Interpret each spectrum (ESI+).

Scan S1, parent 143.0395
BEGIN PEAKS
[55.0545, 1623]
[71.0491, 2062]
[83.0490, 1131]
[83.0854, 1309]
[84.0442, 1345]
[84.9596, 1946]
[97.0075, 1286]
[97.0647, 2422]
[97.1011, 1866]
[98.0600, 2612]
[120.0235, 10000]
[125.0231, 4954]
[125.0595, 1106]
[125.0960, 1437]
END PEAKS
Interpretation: By mass alone: 98.0600 C5H8NO+, 97.0647 C6H9O+, 84.0442 C4H6NO+, 83.0490 C5H7O+, 71.0491 C4H7O+. Elutes at 0.4 min.

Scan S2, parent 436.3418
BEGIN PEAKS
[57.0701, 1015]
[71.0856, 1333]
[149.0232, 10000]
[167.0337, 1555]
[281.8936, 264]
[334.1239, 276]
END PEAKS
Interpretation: Ion C26H46NO4+, likely [M+NH4]+ of C26H42O4; structure open. Class: Benzene and substituted derivatives. Estimated probability 0.93. Elutes at 0.3 min.
Chance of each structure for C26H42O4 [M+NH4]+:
  11% Dinonyl phthalate, CCCCCCCCCOC(=O)c1ccccc1C(=O)OCCCCCCCCC
  5% Octyl decyl phthalate, CCCCCCCCCCOC(=O)c1ccccc1C(=O)OCCCCCCCC
  4% 1-O-heptyl 2-O-undecyl benzene-1,2-dicarboxylate, CCCCCCCCCCCOC(=O)c1ccccc1C(=O)OCCCCCCC
  3% bis(2-ethylheptyl) benzene-1,2-dicarboxylate, CCCCCC(CC)COC(=O)c1ccccc1C(=O)OCC(CC)CCCCC
  77% other
Peak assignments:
  m/z 57.0701 C4H9+
  m/z 71.0856 C5H11+
  m/z 149.0232 C8H5O3+
  m/z 167.0337 C8H7O4+

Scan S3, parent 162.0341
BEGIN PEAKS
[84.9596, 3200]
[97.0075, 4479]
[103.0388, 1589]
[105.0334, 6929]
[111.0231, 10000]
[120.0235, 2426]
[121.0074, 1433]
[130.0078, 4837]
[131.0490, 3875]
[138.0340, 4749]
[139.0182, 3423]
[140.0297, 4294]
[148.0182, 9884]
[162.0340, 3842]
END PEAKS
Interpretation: Mass differences fit CH4O to 130.0078, C2H2O to 120.0235. By mass alone: 103.0388 C4H7O3+. Elutes at 0.3 min.

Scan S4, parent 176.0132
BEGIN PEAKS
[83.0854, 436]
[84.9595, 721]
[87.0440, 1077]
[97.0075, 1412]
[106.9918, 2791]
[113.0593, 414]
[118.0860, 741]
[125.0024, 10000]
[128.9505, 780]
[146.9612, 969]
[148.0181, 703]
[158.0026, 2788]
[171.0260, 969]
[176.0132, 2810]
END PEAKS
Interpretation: Mass differences fit H2O to 158.0026. Elutes at 0.4 min.

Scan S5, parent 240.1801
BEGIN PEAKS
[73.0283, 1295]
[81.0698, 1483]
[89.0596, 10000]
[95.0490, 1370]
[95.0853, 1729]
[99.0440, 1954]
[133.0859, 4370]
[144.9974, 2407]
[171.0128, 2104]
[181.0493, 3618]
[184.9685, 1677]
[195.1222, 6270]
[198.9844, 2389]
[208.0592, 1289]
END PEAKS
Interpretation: Ion C10H26NO5+, likely [M+NH4]+ of C10H22O5; structure open. A better scan would help confirm this. Estimated probability 0.72. Elutes at 0.4 min.
Chance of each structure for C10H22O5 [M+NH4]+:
  15% 3,6,9,12-Tetraoxatetradecan-1-ol, CCOCCOCCOCCOCCO
  85% other
Peak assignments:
  m/z 73.0283 C3H5O2+
  m/z 81.0698 C6H9+
  m/z 89.0596 C4H9O2+
  m/z 95.0490 C6H7O+
  m/z 95.0853 C7H11+
  m/z 99.0440 C5H7O2+
  m/z 195.1222 C8H19O5+

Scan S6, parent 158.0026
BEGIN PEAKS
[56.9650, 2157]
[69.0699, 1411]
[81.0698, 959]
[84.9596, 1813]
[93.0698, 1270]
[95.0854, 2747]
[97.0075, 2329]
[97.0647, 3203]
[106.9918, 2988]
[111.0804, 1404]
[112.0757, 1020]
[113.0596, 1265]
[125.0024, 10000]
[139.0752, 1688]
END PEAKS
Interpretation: No annotation. Elutes at 0.4 min.

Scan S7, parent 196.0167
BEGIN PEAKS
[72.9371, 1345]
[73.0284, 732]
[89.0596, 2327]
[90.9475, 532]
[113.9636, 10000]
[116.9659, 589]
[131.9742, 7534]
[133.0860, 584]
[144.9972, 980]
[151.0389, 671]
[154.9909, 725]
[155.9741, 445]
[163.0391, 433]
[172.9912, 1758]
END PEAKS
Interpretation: Likely metal adduct ion. Estimated probability 0.68. Elutes at 0.3 min.

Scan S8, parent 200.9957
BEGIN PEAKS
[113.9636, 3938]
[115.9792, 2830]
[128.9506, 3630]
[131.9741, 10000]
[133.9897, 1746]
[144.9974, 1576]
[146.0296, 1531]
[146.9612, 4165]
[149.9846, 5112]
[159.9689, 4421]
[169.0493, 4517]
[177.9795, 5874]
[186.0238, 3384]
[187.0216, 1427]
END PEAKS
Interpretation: Likely inorganic or metal-containing ion. Estimated probability 0.80. Elutes at 0.3 min.

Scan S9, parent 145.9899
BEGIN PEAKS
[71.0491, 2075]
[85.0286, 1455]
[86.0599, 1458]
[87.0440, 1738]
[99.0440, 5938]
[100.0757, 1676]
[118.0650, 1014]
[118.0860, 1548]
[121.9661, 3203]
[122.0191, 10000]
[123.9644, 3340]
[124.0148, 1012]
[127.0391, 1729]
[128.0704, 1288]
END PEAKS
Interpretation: Unassigned. Elutes at 0.4 min.

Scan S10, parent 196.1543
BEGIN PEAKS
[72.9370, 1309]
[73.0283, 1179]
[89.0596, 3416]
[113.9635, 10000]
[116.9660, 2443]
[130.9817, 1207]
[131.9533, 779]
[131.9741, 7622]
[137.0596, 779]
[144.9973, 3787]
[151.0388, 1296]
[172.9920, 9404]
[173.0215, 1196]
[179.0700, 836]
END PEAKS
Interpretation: Ion C8H22NO4+, likely [M+NH4]+ of C8H18O4; structure open. Much of the strong signal is not assigned to this ion. Elutes at 0.4 min.

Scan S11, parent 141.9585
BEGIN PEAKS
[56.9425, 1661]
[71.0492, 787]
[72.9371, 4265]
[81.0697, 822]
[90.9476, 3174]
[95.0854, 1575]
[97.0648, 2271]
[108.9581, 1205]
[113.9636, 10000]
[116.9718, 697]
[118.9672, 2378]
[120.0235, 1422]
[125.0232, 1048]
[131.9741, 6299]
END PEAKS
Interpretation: Likely inorganic or metal-containing ion. Estimated probability 0.80. Elutes at 0.3 min.

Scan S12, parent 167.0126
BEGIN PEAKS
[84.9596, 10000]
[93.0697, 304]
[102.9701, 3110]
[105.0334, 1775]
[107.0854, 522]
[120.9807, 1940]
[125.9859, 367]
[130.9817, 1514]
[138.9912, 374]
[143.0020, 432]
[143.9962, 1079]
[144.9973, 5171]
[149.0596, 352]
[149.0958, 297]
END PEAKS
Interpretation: Likely inorganic or metal-containing ion. Estimated probability 0.80. Elutes at 0.4 min.

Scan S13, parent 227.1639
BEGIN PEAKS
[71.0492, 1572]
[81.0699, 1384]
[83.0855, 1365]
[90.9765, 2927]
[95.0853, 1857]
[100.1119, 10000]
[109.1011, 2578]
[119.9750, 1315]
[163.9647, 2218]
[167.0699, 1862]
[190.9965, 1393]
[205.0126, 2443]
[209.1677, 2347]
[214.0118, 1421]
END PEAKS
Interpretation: Ion C13H23O3+, likely [M+H]+ of C13H22O3; structure open. Much of the strong signal is not assigned to this ion. Elutes at 0.4 min.

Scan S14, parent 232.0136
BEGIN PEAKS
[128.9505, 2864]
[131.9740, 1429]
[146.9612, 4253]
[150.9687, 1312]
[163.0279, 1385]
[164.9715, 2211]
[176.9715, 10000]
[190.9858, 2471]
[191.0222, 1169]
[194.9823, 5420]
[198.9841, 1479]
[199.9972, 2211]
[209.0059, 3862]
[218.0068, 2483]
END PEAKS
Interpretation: Likely inorganic or metal-containing ion. Estimated probability 0.80. Elutes at 0.4 min.

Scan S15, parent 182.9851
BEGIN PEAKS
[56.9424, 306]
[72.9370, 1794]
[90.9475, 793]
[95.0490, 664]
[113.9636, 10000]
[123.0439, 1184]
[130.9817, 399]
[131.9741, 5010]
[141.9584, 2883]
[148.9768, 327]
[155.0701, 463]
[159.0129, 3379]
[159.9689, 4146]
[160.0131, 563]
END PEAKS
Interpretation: Likely inorganic or metal-containing ion. Estimated probability 0.80. Elutes at 0.4 min.

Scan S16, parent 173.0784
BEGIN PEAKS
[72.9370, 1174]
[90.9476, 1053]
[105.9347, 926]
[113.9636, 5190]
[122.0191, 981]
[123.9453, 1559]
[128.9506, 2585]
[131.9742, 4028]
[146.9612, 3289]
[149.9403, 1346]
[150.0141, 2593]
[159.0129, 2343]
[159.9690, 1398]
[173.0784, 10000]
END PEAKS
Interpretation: Likely inorganic or metal-containing ion. A better scan would help confirm this. Estimated probability 0.78. Elutes at 0.3 min.

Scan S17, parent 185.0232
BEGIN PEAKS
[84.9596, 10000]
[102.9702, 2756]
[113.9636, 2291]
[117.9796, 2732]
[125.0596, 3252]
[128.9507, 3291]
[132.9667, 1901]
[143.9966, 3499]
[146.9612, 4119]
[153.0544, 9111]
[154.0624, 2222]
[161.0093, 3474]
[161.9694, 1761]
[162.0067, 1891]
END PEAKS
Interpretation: Likely calcium adduct ion: CaC5H9N2O3+. A better scan would help confirm this. Estimated probability 0.91. Elutes at 0.3 min.

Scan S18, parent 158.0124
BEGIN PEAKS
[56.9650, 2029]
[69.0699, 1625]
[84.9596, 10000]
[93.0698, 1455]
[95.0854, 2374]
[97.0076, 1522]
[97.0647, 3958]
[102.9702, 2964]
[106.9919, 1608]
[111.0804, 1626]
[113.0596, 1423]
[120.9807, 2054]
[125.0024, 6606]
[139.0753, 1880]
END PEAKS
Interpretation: Likely inorganic or metal-containing ion. A better scan would help confirm this. Estimated probability 0.78. Elutes at 0.4 min.

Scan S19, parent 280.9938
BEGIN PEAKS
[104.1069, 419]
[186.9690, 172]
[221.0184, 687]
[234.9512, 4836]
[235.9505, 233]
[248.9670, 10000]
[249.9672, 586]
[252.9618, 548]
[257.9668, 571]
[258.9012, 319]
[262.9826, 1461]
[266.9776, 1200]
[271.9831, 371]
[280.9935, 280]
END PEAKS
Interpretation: Likely inorganic or metal-containing ion. Estimated probability 0.80. Elutes at 0.3 min.

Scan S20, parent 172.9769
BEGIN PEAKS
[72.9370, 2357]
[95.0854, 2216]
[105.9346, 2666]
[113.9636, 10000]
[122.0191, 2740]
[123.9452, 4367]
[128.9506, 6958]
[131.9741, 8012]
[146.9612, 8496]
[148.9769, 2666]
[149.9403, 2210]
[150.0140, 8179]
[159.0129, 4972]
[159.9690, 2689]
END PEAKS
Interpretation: Likely iron adduct ion: FeC4H7NO3+. Estimated probability 0.95. Elutes at 0.4 min.

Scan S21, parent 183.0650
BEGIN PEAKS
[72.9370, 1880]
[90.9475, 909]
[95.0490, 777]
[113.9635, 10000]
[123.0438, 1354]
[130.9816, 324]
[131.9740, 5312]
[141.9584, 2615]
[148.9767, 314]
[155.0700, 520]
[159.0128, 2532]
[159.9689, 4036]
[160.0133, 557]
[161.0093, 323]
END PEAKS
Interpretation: Composition C9H11O4+; not identified further. A better scan would help confirm this. Much of the strong signal is not assigned to this ion. Elutes at 0.4 min.

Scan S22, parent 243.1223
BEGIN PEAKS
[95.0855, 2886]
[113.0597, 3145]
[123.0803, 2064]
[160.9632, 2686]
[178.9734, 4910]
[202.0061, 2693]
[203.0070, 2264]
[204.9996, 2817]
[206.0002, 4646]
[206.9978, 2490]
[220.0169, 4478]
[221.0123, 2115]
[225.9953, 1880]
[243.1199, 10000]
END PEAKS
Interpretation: By mass alone: 123.0803 C8H11O+, 113.0597 C6H9O2+, 95.0855 C7H11+. Elutes at 0.4 min.

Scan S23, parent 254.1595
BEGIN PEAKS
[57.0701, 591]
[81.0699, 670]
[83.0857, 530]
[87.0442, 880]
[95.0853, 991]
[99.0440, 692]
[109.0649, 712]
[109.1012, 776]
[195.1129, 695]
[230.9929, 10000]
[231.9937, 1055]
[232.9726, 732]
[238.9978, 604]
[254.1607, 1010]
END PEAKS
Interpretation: Composition C10H24NO6+; not identified further. A better scan would help confirm this. Much of the strong signal is not assigned to this ion. Elutes at 0.4 min.

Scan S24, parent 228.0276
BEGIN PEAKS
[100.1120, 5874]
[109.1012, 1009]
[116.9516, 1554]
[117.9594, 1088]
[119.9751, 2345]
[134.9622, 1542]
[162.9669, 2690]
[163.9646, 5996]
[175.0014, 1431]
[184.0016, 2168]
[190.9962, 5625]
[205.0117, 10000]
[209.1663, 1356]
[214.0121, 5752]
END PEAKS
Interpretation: No confident match or formula. Elutes at 0.3 min.

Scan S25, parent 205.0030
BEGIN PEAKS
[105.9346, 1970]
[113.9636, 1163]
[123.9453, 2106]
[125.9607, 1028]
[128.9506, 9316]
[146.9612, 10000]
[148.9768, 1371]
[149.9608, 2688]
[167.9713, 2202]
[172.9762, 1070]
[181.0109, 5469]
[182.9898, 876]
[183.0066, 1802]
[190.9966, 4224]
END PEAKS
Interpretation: Likely iron adduct ion: FeC6H10N2ONa+. Estimated probability 0.94. Elutes at 0.4 min.

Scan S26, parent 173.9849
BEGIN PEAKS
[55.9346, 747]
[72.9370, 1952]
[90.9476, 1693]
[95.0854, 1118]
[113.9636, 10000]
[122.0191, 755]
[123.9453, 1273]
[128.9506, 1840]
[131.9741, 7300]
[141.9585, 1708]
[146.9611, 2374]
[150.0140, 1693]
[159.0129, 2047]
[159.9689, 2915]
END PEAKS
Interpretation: Likely inorganic or metal-containing ion. Estimated probability 0.80. Elutes at 0.4 min.

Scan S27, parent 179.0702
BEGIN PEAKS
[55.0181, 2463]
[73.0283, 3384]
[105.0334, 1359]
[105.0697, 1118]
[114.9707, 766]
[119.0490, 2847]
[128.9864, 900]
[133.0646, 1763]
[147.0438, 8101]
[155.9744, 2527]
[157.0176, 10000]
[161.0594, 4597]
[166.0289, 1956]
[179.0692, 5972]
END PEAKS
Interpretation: Ion C10H11O3+, likely [M+H]+ of C10H10O3; structure open. Estimated probability 0.79. Elutes at 0.4 min.
Chance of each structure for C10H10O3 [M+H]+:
  15% Methyl 4-hydroxycinnamate, COC(=O)C=Cc1ccc(O)cc1
  14% Coniferyl aldehyde, COc1cc(C=CC=O)ccc1O
  3% 3-(3-hydroxy-4-methoxyphenyl)prop-2-enal, COc1ccc(C=CC=O)cc1O
  68% other
Peak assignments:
  m/z 55.0181 C3H3O+
  m/z 73.0283 C3H5O2+
  m/z 105.0334 C7H5O+
  m/z 105.0697 C8H9+
  m/z 119.0490 C8H7O+
  m/z 133.0646 C9H9O+
  m/z 147.0438 C9H7O2+
  m/z 161.0594 C10H9O2+
  m/z 179.0692 C10H11O3+ (precursor)

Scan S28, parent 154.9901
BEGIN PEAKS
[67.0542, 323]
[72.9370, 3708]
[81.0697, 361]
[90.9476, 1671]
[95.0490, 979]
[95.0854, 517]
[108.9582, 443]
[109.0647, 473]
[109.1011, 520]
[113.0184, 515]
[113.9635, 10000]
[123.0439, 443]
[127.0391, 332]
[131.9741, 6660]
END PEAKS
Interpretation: Likely inorganic or metal-containing ion. Estimated probability 0.80. Elutes at 0.4 min.

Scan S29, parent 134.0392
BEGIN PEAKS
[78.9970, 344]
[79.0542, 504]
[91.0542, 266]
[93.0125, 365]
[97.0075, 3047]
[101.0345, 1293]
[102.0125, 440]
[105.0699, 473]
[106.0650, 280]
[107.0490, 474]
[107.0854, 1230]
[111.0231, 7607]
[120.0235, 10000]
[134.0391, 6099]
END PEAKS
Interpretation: Unassigned. Elutes at 0.4 min.

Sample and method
Acquired on: Q Exactive
Run type: blank
Method: C18 positive ESI Q Exactive Plus
Dataset: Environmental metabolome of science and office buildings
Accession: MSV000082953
